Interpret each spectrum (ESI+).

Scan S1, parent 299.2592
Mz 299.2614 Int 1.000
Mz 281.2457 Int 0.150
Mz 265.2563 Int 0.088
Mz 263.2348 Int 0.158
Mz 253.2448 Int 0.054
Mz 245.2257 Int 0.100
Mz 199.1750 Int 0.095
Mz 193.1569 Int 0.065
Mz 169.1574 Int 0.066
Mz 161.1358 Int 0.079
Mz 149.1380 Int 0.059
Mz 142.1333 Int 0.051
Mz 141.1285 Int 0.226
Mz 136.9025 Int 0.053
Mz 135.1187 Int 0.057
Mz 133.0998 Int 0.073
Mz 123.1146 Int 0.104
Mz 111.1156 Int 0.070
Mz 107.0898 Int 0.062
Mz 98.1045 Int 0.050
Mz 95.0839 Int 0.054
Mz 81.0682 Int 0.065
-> Neutral losses: 3 H2O to 245.2257. Fragments with one fitting formula: 141.1285 C9H17O+. Observed at 522 s.

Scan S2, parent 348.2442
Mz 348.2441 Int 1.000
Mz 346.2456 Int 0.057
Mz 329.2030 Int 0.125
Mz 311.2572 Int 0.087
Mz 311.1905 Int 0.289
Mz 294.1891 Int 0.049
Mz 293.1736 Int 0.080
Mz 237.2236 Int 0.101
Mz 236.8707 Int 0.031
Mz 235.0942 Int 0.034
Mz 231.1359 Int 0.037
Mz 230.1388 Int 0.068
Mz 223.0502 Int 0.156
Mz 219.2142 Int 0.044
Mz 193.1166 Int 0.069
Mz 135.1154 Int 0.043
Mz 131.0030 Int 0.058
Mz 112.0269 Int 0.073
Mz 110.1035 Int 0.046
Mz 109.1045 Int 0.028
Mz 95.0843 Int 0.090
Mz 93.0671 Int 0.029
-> No annotation. Observed at 528 s.

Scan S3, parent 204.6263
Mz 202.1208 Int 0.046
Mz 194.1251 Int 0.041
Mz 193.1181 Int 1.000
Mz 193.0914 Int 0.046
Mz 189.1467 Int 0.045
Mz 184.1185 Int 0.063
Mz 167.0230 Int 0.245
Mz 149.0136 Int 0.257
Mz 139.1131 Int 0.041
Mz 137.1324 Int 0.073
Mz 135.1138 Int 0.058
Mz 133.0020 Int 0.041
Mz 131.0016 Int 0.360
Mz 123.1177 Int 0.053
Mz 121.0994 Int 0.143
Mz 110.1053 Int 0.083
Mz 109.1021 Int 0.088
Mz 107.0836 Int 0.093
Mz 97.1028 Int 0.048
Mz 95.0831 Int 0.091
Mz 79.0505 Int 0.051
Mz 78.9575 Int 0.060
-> Unknown. Observed at 528 s.

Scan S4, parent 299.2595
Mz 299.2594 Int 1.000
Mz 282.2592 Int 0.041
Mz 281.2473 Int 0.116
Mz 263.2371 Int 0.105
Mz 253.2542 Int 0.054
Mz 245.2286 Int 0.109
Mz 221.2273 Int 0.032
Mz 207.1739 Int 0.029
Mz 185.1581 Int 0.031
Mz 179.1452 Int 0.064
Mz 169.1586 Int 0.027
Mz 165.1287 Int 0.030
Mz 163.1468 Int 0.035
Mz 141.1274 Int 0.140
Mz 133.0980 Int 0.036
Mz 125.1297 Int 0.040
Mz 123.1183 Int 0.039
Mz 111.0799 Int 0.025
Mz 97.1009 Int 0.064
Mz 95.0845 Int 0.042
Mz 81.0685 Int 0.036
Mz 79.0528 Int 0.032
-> Ion formula C18H35O3+; adduct and structure open. This scan alone may not settle the call. Observed at 525 s.

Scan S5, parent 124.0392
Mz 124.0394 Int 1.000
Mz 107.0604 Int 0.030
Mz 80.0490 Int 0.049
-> [M+H]+ of C6H5NO2; best candidate, uncertain: nicotinic acid, O=C(O)c1cccnc1. This scan alone may not settle the call. Confidence 0.55. Observed at 523 s.
Ranked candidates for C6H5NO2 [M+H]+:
nicotinic acid, O=C(O)c1cccnc1 (55%)
Isonicotinic acid, O=C(O)c1ccncc1 (9%)
Picolinic acid, O=C(O)c1ccccn1 (3%)
not listed (33%)
Peak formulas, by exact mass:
124.0394 C6H6NO2+ precursor
80.0490 C5H6N+ (loss of CO2)

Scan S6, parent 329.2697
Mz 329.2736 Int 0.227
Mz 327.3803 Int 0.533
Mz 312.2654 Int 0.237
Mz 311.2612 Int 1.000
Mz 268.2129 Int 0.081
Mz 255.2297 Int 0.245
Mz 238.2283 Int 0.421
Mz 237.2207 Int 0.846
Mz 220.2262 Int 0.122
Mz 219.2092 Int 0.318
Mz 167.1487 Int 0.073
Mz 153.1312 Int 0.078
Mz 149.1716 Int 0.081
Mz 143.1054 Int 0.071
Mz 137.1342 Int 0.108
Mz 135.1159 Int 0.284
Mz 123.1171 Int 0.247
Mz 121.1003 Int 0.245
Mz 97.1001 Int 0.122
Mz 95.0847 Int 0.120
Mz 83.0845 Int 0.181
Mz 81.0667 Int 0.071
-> Ion formula C19H37O4+; adduct and structure open. This scan alone may not settle the call. Observed at 528 s.

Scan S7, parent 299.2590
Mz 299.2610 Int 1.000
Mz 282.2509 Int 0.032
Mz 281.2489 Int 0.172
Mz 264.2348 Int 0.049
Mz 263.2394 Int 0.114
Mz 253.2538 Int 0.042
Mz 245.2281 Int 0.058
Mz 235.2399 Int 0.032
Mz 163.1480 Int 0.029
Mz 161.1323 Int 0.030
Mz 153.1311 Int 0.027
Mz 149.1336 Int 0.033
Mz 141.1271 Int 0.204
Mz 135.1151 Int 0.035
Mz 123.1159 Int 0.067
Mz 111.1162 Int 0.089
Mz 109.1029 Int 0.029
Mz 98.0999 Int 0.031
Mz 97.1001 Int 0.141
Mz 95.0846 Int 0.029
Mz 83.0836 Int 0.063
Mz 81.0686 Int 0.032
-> Neutral losses: H2O to 281.2489, CH2O2 to 253.2538, 3 H2O to 245.2281. Fragments with one fitting formula: 111.1162 C8H15+. Observed at 523 s.

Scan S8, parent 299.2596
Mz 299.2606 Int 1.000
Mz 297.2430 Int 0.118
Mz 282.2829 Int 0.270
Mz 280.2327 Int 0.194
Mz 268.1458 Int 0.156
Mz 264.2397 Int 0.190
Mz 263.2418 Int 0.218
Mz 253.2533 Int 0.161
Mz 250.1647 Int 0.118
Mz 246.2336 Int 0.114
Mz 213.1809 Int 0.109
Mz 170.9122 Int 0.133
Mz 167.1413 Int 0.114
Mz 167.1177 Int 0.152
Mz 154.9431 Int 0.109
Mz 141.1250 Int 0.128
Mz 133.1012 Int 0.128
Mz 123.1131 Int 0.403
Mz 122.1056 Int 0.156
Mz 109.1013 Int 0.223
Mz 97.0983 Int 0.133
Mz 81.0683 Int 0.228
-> Ion formula probably C18H35O3+. Much of the strong signal is not assigned to this ion. Observed at 522 s.

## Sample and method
Organism: Mus musculus
Instrument: maXis
Preparation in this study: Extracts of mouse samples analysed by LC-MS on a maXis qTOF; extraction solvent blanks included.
Genotype: Cd8a knockout
Model: MUP-uPA
Project: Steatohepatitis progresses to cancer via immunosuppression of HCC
Keywords: HCC, NAFLD, NASH
